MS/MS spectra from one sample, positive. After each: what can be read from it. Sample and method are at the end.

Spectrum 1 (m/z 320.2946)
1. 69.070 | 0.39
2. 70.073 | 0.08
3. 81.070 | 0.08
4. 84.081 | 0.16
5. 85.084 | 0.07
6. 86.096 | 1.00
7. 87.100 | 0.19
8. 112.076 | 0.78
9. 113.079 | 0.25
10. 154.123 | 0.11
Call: Tentatively the lipid FA 16:2 amide of piperidine (C21H37NO, [M+H]+). RT = 16.0 min.
Assigned peaks: 154.123 C9H16NO+; 112.076 C6H10NO+; 86.096 C5H12N+; 84.081 C5H10N+; 81.070 C6H9+; 69.070 C5H9+

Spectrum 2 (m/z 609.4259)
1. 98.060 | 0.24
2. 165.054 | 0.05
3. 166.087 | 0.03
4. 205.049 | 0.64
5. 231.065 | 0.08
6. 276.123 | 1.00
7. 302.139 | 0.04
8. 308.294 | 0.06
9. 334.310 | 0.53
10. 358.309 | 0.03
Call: Best ion formula, uncertain: C37H57N2O5+. This scan alone may not settle the call. RT = 16.0 min.
Assigned peaks: 334.310 C22H40NO+; 308.294 C20H38NO+; 302.139 C17H20NO4+; 276.123 C15H18NO4+; 231.065 C13H11O4+; 205.049 C11H9O4+; 165.054 C9H9O3+; 98.060 C5H8NO+

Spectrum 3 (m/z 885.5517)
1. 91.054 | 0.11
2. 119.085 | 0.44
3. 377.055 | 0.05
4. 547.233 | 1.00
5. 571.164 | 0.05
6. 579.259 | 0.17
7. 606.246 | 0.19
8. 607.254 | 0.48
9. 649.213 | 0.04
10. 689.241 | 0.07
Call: [M+H]+ of C55H72N4O6; a weak lead is Pheophytin-b, C=Cc1c(C)c2cc3nc(c4c5[nH]c(cc6nc(cc1[nH]2)C(C=O)=C6CC)c(C)c5C(=O)C4C(=O)OC)C(CCC(=O)OCC=C(C)CCCC(C)CCCC(C)CCCC(C)C)C3C or something close to it. RT = 16.0 min.
Chance of each structure for C55H72N4O6 [M+H]+: Pheophytin-b, C=Cc1c(C)c2cc3nc(c4c5[nH]c(cc6nc(cc1[nH]2)C(C=O)=C6CC)c(C)c5C(=O)C4C(=O)OC)C(CCC(=O)OCC=C(C)CCCC(C)CCCC(C)CCCC(C)C)C3C (0.63); something else (0.37)
Assigned peaks: 607.254 C35H35N4O6+; 606.246 C35H34N4O6+•; 579.259 C34H35N4O5+; 547.233 C33H31N4O4+; 119.085 C9H11+; 91.054 C7H7+

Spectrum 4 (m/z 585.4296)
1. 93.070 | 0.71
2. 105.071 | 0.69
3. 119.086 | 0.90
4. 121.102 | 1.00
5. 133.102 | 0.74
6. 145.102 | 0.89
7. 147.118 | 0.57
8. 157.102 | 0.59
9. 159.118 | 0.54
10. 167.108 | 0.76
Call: By mass alone: 93.070 C7H9+. No confident formula. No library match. RT = 16.0 min

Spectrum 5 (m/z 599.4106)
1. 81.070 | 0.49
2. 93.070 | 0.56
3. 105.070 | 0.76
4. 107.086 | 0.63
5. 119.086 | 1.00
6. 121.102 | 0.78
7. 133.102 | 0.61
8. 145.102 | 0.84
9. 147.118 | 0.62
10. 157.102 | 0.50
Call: Best ion formula, uncertain: C40H55O4+. This scan alone may not settle the call. RT = 16.0 min.
Assigned peaks: 133.102 C10H13+; 121.102 C9H13+; 119.086 C9H11+; 107.086 C8H11+; 105.070 C8H9+; 93.070 C7H9+; 81.070 C6H9+

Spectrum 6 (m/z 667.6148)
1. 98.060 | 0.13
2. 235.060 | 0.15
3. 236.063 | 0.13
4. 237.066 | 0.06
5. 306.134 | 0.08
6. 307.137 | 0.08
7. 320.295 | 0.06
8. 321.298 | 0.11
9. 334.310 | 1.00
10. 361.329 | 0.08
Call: Tentatively the lipid FA 18:2 amide of pyrrolidine (C22H39NO, [2M+H]+). Another ion of the same compound would help confirm this. RT = 16.0 min.
Assigned peaks: 334.310 C22H40NO+; 320.295 C21H38NO+; 98.060 C5H8NO+

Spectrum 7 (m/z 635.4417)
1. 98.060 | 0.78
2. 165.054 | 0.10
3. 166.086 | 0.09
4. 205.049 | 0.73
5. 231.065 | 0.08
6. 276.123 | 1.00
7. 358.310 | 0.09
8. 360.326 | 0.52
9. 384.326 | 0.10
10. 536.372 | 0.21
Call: Best ion formula, uncertain: C39H59N2O5+. RT = 16.1 min.
Assigned peaks: 536.372 C34H50NO4+ loss of C5H9NO; 384.326 C26H42NO+; 360.326 C24H42NO+; 358.310 C24H40NO+; 276.123 C15H18NO4+; 231.065 C13H11O4+; 205.049 C11H9O4+; 166.086 C9H12NO2+; 165.054 C9H9O3+; 98.060 C5H8NO+

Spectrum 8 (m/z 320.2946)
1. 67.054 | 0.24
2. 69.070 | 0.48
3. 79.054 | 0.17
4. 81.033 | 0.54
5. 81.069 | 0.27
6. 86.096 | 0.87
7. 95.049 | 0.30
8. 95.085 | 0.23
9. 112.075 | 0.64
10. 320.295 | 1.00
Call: Tentatively the lipid FA 16:2 amide of piperidine (C21H37NO, [M+H]+). RT = 16.1 min.
Assigned peaks: 320.295 C21H38NO+ precursor; 112.075 C6H10NO+; 95.085 C7H11+; 95.049 C6H7O+; 86.096 C5H12N+; 81.069 C6H9+; 81.033 C5H5O+; 79.054 C6H7+; 69.070 C5H9+; 67.054 C5H7+

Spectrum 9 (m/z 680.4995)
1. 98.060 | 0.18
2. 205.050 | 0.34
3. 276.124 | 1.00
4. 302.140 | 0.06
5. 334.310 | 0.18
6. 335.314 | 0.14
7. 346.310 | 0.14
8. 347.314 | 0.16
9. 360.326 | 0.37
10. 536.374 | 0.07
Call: By mass alone: 98.060 C5H8NO+. Formula candidates: C41H66N3O5+ (score 0.12, explains 89%). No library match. RT = 16.1 min

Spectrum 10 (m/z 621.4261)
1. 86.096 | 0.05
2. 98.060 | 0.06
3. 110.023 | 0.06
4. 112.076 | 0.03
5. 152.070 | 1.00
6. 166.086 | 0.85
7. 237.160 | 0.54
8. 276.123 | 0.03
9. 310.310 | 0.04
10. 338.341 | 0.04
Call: By mass alone: 152.070 C8H10NO2+, 110.023 C5H4NO2+, 98.060 C5H8NO+. Formula candidates: C38H57N2O5+ (score 0.47, explains 98%). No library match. RT = 16.1 min

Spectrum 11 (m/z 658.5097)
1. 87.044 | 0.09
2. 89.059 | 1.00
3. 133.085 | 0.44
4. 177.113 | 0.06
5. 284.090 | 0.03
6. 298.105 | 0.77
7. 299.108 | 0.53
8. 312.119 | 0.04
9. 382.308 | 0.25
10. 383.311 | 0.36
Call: Best ion formula, uncertain: C33H72NO11+. This scan alone may not settle the call. RT = 16.1 min

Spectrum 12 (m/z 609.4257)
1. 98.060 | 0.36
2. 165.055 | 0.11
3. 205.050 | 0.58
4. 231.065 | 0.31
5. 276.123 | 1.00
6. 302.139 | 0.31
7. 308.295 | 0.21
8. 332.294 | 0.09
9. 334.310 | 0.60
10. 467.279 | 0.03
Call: Best ion formula, uncertain: C37H57N2O5+. This scan alone may not settle the call. RT = 16.1 min.
Assigned peaks: 334.310 C22H40NO+; 332.294 C22H38NO+; 308.295 C20H38NO+; 302.139 C17H20NO4+; 276.123 C15H18NO4+; 231.065 C13H11O4+; 205.050 C11H9O4+; 165.055 C9H9O3+; 98.060 C5H8NO+

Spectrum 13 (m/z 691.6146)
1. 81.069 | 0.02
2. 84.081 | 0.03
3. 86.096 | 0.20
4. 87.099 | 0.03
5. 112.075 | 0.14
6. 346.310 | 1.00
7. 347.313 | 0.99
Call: Best ion formula, uncertain: C46H79N2O2+. This scan alone may not settle the call. RT = 16.1 min.
Assigned peaks: 346.310 C23H40NO+; 112.075 C6H10NO+; 86.096 C5H12N+

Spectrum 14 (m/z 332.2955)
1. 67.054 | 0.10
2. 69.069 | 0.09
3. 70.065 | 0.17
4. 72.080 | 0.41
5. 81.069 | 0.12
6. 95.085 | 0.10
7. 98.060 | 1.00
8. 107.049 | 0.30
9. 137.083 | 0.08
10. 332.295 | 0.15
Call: C22H38NO+; most likely C22H37NO as [M+H]+. No structure assigned. RT = 16.1 min.
Assigned peaks: 332.295 C22H38NO+ precursor; 107.049 C7H7O+; 98.060 C5H8NO+; 95.085 C7H11+; 81.069 C6H9+; 72.080 C4H10N+; 70.065 C4H8N+; 69.069 C5H9+; 67.054 C5H7+

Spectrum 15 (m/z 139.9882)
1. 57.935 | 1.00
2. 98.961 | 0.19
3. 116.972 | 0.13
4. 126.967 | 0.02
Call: Likely inorganic or metal-containing ion. RT = 16.1 min

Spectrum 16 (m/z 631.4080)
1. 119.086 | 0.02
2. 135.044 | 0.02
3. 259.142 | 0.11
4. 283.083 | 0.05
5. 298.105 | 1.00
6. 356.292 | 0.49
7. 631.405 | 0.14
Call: Best ion formula, uncertain: C37H56N2NaO5+. Another ion of the same compound would help confirm this. RT = 16.1 min.
Assigned peaks: 631.405 C37H56N2NaO5+ precursor; 356.292 C22H39NNaO+; 298.105 C15H17NNaO4+; 259.142 C13H20N2NaO2+

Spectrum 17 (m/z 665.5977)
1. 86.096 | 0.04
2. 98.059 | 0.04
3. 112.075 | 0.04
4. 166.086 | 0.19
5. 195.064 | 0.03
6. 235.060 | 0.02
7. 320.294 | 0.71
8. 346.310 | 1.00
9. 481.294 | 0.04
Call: Formula candidates: C44H77N2O2+ (score 0.69, explains 76%). If C44H77N2O2+: main product ions: 346.310 C23H40NO+, 320.294 C21H38NO+, 166.086 C9H12NO2+, 112.075 C6H10NO+, 98.059 C5H8NO+. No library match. RT = 16.2 min

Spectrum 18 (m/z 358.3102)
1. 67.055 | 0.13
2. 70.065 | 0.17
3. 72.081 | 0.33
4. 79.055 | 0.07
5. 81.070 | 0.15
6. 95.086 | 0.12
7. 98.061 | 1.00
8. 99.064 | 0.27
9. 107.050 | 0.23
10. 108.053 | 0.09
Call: Likely the lipid FA 20:4 amide of pyrrolidine (C24H39NO, [M+H]+). RT = 16.2 min.
Assigned peaks: 107.050 C7H7O+; 98.061 C5H8NO+; 95.086 C7H11+; 81.070 C6H9+; 79.055 C6H7+; 72.081 C4H10N+; 70.065 C4H8N+; 67.055 C5H7+

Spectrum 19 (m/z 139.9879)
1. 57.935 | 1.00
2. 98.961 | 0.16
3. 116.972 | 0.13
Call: Likely inorganic or metal-containing ion. RT = 16.2 min

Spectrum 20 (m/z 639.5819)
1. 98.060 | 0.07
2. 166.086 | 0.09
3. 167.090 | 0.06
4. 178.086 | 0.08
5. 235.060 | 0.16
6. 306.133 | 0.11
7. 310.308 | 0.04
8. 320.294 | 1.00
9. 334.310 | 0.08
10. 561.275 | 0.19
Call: Tentatively the lipid FA 16:2 amide of piperidine (C21H37NO, [2M+H]+). Another ion of the same compound would help confirm this. RT = 16.2 min.
Assigned peaks: 334.310 C22H40NO+; 320.294 C21H38NO+; 178.086 C10H12NO2+; 166.086 C9H12NO2+; 98.060 C5H8NO+

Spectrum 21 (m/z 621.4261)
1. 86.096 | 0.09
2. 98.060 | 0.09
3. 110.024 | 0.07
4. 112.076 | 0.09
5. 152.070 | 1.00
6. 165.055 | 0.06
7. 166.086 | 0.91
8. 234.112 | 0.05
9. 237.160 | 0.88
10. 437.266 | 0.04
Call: By mass alone: 166.086 C9H12NO2+, 152.070 C8H10NO2+, 112.076 C6H10NO+, 110.024 C5H4NO2+, 98.060 C5H8NO+, 86.096 C5H12N+. Formula candidates: C38H57N2O5+ (score 0.30, explains 95%). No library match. RT = 16.2 min

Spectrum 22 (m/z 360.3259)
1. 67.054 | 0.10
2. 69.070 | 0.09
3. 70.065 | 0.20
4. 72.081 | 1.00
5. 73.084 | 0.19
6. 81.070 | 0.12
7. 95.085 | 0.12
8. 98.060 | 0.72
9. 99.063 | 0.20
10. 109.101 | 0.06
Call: Tentatively the lipid FA 20:3 amide of pyrrolidine (C24H41NO, [M+H]+). RT = 16.2 min.
Assigned peaks: 109.101 C8H13+; 98.060 C5H8NO+; 95.085 C7H11+; 81.070 C6H9+; 72.081 C4H10N+; 70.065 C4H8N+; 69.070 C5H9+; 67.054 C5H7+

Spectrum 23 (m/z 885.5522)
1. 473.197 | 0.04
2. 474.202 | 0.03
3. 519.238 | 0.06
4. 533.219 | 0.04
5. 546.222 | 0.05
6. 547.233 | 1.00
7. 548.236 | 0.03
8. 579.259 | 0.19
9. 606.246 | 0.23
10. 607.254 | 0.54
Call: [M+H]+ of C55H72N4O6; a weak lead is Pheophytin-b, C=Cc1c(C)c2cc3nc(c4c5[nH]c(cc6nc(cc1[nH]2)C(C=O)=C6CC)c(C)c5C(=O)C4C(=O)OC)C(CCC(=O)OCC=C(C)CCCC(C)CCCC(C)CCCC(C)C)C3C or something close to it. Class: Tetrapyrroles and derivatives. RT = 16.2 min.
Chance of each structure for C55H72N4O6 [M+H]+: Pheophytin-b, C=Cc1c(C)c2cc3nc(c4c5[nH]c(cc6nc(cc1[nH]2)C(C=O)=C6CC)c(C)c5C(=O)C4C(=O)OC)C(CCC(=O)OCC=C(C)CCCC(C)CCCC(C)CCCC(C)C)C3C (0.66); something else (0.34)
Assigned peaks: 607.254 C35H35N4O6+; 606.246 C35H34N4O6+•; 579.259 C34H35N4O5+; 547.233 C33H31N4O4+; 519.238 C32H31N4O3+

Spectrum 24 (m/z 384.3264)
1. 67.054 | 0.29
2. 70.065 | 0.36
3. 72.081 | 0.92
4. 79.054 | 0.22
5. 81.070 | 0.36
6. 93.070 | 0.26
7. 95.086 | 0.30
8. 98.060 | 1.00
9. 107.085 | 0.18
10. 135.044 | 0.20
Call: Tentatively the lipid FA 22:5 amide of pyrrolidine (C26H41NO, [M+H]+). RT = 16.2 min.
Assigned peaks: 107.085 C8H11+; 98.060 C5H8NO+; 95.086 C7H11+; 93.070 C7H9+; 81.070 C6H9+; 79.054 C6H7+; 72.081 C4H10N+; 70.065 C4H8N+; 67.054 C5H7+

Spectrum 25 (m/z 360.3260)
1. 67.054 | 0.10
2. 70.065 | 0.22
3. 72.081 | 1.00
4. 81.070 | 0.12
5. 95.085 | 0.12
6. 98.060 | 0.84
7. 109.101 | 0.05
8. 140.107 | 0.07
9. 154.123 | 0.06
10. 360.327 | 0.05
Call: Tentatively the lipid FA 20:3 amide of pyrrolidine (C24H41NO, [M+H]+). RT = 16.3 min.
Assigned peaks: 360.327 C24H42NO+ precursor; 154.123 C9H16NO+; 140.107 C8H14NO+; 109.101 C8H13+; 98.060 C5H8NO+; 95.085 C7H11+; 81.070 C6H9+; 72.081 C4H10N+; 70.065 C4H8N+; 67.054 C5H7+

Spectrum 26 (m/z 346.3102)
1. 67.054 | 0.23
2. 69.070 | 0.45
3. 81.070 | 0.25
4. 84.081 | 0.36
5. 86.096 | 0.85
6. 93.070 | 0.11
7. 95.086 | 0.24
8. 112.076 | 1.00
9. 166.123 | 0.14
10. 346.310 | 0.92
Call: C23H40NO+; most likely C23H39NO as [M+H]+. No structure assigned. Class: Piperidines. RT = 16.3 min.
Assigned peaks: 346.310 C23H40NO+ precursor; 166.123 C10H16NO+; 112.076 C6H10NO+; 95.086 C7H11+; 93.070 C7H9+; 86.096 C5H12N+; 84.081 C5H10N+; 81.070 C6H9+; 69.070 C5H9+; 67.054 C5H7+

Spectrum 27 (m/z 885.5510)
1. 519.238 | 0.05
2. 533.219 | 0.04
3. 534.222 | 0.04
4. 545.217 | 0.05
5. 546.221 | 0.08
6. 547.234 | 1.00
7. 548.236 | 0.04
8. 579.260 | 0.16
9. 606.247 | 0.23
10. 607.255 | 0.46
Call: [M+H]+ of C55H72N4O6; a weak lead is Pheophytin-b, C=Cc1c(C)c2cc3nc(c4c5[nH]c(cc6nc(cc1[nH]2)C(C=O)=C6CC)c(C)c5C(=O)C4C(=O)OC)C(CCC(=O)OCC=C(C)CCCC(C)CCCC(C)CCCC(C)C)C3C or something close to it. RT = 16.3 min.
Chance of each structure for C55H72N4O6 [M+H]+: Pheophytin-b, C=Cc1c(C)c2cc3nc(c4c5[nH]c(cc6nc(cc1[nH]2)C(C=O)=C6CC)c(C)c5C(=O)C4C(=O)OC)C(CCC(=O)OCC=C(C)CCCC(C)CCCC(C)CCCC(C)C)C3C (0.65); something else (0.35)
Assigned peaks: 607.255 C35H35N4O6+; 606.247 C35H34N4O6+•; 579.260 C34H35N4O5+; 547.234 C33H31N4O4+; 545.217 C33H29N4O4+; 519.238 C32H31N4O3+

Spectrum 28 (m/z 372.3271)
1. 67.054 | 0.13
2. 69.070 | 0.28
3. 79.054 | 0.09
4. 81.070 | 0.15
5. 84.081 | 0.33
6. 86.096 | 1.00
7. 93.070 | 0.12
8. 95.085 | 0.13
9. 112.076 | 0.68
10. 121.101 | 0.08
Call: Tentatively the lipid FA 20:4 amide of piperidine (C25H41NO, [M+H]+). RT = 16.3 min.
Assigned peaks: 121.101 C9H13+; 112.076 C6H10NO+; 95.085 C7H11+; 93.070 C7H9+; 86.096 C5H12N+; 84.081 C5H10N+; 81.070 C6H9+; 79.054 C6H7+; 69.070 C5H9+; 67.054 C5H7+

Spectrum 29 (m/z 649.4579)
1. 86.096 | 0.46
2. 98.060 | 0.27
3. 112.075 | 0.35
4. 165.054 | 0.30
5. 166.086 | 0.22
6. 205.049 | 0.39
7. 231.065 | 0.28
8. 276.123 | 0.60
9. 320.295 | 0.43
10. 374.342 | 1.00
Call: Best ion formula, uncertain: C40H61N2O5+. RT = 16.3 min.
Assigned peaks: 374.342 C25H44NO+; 320.295 C21H38NO+; 276.123 C15H18NO4+; 231.065 C13H11O4+; 205.049 C11H9O4+; 166.086 C9H12NO2+; 165.054 C9H9O3+; 112.075 C6H10NO+; 98.060 C5H8NO+; 86.096 C5H12N+

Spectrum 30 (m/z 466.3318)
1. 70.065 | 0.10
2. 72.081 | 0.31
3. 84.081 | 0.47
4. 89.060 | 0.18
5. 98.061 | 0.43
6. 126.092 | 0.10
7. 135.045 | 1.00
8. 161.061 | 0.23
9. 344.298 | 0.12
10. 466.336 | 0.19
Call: By mass alone: 98.061 C5H8NO+, 89.060 C4H9O2+, 84.081 C5H10N+, 72.081 C4H10N+, 70.065 C4H8N+. Possible markers: 89.060 (polyethylene glycol unit), 84.081 (lysine or pipecolate immonium). No confident formula. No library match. RT = 16.3 min

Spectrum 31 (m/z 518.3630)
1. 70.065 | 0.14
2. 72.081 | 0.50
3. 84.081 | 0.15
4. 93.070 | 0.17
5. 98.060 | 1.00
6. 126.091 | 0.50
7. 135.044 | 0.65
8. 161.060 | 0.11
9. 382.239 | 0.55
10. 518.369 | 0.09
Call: Formula candidates: C34H48NO3+ (score 0.80, explains 91%). If C34H48NO3+: assigned ions: 382.239 C24H32NO3+, 161.060 C10H9O2+, 135.044 C8H7O2+, 126.091 C7H12NO+, 98.060 C5H8NO+, 93.070 C7H9+, 84.081 C5H10N+, 72.081 C4H10N+, 70.065 C4H8N+. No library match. RT = 16.3 min

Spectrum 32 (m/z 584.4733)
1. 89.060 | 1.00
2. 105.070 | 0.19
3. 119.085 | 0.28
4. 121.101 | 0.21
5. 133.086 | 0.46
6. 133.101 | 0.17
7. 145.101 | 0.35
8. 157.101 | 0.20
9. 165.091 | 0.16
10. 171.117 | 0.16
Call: [M+NH4]+ of C30H62O9; a weak lead is CCCCCCCCCCCCCCOCCOCCOCCOCCOCCOCCOCCOCCO or something close to it. This scan alone may not settle the call. RT = 16.3 min.
Chance of each structure for C30H62O9 [M+NH4]+: CCCCCCCCCCCCCCOCCOCCOCCOCCOCCOCCOCCOCCO (0.52); CCCCCCCCCCCCOCC(C)OCC(C)OCCOCCOCCOCCOCCOCCO (0.05); something else (0.43)
Assigned peaks: 171.117 C13H15+; 165.091 C10H13O2+; 157.101 C12H13+; 145.101 C11H13+; 133.101 C10H13+; 133.086 C6H13O3+; 121.101 C9H13+; 119.085 C9H11+; 105.070 C8H9+; 89.060 C4H9O2+

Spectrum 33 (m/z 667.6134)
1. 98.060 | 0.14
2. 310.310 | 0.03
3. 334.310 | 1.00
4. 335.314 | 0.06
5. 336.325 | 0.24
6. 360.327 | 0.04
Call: Tentatively the lipid FA 18:2 amide of pyrrolidine (C22H39NO, [2M+H]+). Another ion of the same compound would help confirm this. RT = 16.4 min.
Assigned peaks: 360.327 C24H42NO+; 336.325 C22H42NO+; 334.310 C22H40NO+; 98.060 C5H8NO+

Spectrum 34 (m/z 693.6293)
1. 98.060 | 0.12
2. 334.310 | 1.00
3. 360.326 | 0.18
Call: Formula candidates: C46H81N2O2+ (score 0.79, explains 100%). If C46H81N2O2+: peaks explained: 360.326 C24H42NO+, 334.310 C22H40NO+, 98.060 C5H8NO+. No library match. RT = 16.4 min

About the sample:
Organism or sample type: Piper
Acquired on: Orbitrap ID-X
Preparation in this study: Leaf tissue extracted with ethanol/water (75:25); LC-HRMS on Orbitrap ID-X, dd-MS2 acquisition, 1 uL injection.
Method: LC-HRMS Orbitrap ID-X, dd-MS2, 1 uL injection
Extract: ethanol/water 75:25
Material: leaf
Study: Piper Plants LC-HRMS Screening
